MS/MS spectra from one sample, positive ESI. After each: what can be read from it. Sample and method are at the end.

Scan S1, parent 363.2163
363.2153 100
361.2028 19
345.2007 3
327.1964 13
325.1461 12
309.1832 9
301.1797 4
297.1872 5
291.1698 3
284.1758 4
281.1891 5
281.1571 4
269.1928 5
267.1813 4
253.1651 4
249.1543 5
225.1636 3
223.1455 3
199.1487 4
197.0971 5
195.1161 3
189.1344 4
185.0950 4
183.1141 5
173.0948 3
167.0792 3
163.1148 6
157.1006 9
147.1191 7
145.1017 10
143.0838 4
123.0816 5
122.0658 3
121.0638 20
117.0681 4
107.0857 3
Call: C21H31O5+; most likely C21H30O5 as [M+H]+. No structure assigned. Observed at 268 s.

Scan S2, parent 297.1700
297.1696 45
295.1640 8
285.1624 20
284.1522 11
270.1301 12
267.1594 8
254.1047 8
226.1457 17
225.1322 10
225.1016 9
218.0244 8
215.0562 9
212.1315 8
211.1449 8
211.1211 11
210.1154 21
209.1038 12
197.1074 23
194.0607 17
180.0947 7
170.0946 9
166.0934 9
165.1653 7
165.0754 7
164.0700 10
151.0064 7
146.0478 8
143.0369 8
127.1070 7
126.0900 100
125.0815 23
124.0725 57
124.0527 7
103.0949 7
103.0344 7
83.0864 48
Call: Low-mass fragments fit 165.0754 C6H13O5+, 125.0815 C5H9N4+. Observed at 268 s.

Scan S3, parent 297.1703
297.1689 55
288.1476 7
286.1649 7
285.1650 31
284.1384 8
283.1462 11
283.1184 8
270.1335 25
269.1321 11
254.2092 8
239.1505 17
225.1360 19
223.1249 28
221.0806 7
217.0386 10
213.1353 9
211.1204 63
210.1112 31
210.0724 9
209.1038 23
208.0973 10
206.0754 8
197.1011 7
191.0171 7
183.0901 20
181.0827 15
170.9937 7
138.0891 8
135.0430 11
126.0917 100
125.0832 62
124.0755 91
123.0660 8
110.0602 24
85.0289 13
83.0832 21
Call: Low-mass fragments fit 124.0755 C7H10NO+, 123.0660 C5H7N4+, 110.0602 C6H8NO+. Observed at 270 s.

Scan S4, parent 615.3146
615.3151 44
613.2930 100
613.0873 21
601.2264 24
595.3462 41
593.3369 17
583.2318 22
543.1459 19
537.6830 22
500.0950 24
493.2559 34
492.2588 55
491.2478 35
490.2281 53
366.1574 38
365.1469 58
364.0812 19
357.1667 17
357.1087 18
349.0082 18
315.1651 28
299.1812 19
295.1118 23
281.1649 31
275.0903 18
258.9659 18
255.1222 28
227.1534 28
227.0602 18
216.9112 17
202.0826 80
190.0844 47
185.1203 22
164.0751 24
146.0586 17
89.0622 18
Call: C33H44N4NaO6+; most likely C33H44N4O6 as [M+Na]+. No structure assigned. Class: Tetrapyrroles and derivatives. Another ion of the same compound would help confirm this. Confidence 0.76. Observed at 271 s.
Assigned peaks: 615.3151 = C33H44N4NaO6+ (precursor) | 492.2588 = C27H37N2NaO5+• | 366.1574 = C22H21N3NaO+ | 365.1469 = C19H22N2NaO4+ | 364.0812 = C20H14NO6+ | 357.1087 = C21H18NaO4+ | 315.1651 = C13H23N4O5+ | 295.1118 = C22H15O+ | 281.1649 = C18H21N2O+ | 255.1222 = C13H19O5+ | 227.1534 = C15H19N2+ | 185.1203 = C13H15N+• | 146.0586 = C7H6N4+•

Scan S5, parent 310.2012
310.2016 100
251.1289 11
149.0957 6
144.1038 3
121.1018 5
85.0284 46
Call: The ion is C17H28NO4+. This scan alone may not settle the call. Confidence 0.97. Observed at 266 s.
Assigned peaks: 310.2016 = C17H28NO4+ (precursor) | 149.0957 = C10H13O+ | 121.1018 = C9H13+ | 85.0284 = C4H5O2+

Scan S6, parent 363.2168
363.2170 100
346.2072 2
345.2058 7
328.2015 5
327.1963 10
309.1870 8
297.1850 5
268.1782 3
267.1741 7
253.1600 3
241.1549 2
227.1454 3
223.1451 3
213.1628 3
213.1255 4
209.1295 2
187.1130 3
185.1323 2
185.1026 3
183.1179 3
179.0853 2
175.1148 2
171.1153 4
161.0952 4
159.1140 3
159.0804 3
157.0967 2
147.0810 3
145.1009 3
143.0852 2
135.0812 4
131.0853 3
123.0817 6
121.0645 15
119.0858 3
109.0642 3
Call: Tentatively Hydrocortisone, CC12CCC(=O)C=C1CCC1C2C(O)CC2(C)C1CCC2(O)C(=O)CO or a related isomer (C21H30O5, [M+H]+). Observed at 266 s.

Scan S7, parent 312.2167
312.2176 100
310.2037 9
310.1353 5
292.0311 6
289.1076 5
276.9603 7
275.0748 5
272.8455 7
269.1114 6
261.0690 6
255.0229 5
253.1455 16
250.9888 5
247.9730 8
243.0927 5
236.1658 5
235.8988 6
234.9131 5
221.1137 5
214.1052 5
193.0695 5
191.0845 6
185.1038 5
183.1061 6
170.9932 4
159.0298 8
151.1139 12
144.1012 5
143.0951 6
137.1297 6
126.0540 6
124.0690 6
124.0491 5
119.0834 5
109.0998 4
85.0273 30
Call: Ion formula probably C17H30NO4+. Observed at 277 s.

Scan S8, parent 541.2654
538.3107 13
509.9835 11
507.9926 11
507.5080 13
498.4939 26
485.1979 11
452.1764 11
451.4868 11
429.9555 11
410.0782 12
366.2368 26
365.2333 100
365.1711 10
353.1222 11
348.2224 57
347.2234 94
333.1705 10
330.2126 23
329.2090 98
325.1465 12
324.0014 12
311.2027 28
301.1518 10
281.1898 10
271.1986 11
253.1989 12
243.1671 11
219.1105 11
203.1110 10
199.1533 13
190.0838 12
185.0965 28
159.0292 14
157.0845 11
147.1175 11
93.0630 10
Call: The ion is C27H41O11+. This scan alone may not settle the call. Observed at 267 s.

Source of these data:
Organism or sample type: Homo sapiens
Acquired on: maXis 4G
Preparation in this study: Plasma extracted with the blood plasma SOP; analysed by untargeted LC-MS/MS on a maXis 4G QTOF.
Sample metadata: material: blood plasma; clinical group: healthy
Title: Nobel twin study blood plasma
Keywords: blood, serum, twins, NAFLD, Cirrhosis
Repository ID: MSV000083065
